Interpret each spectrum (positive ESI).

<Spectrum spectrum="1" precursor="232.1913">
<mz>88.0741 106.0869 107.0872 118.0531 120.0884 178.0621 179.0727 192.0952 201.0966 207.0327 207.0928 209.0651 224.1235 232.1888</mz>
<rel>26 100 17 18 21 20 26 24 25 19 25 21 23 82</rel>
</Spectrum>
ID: Ion formula probably C12H26NO3+. Some main peaks are unassigned, so the spectrum may be mixed. RT 3.7 min.

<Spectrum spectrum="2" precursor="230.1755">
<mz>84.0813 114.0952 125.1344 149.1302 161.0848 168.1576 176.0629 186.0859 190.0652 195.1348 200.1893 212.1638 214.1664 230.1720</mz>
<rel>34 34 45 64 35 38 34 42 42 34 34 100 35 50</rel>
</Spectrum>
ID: Ion formula C12H24NO3+; adduct and structure open. Some main peaks are unassigned, so the spectrum may be mixed. RT 3.8 min.

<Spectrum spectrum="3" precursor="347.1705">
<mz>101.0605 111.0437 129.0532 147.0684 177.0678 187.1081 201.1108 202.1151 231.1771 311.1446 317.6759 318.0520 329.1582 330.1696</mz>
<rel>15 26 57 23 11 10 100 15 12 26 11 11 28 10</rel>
<annotation>"C5H9O2+" "C6H7O2+" "C6H9O3+" "" "C14H9+ (loss of C2H18O8)" "" "C10H17O4+ (loss of C6H10O4)" "" "" "" "" "" "C16H25O7+ (loss of H2O)" ""</annotation>
</Spectrum>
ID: Ion formula probably C16H27O8+. Estimated probability 0.57. RT 3.8 min.
Possible structures for C16H26O8 [M+H]+ (probability): 6-[4-(5-carboxypentanoyloxy)butoxy]-6-oxohexanoic acid, O=C(O)CCCCC(=O)OCCCCOC(=O)CCCCC(=O)O 0.45; something else 0.55

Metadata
Sample origin: Homo sapiens
Acquired on: maXis
Time: 4 months after first collection (Time2)
Material: phone surface swab
Method: maXis Impact, ESI positive
Extract: ethanol-water (1:1)
Dataset: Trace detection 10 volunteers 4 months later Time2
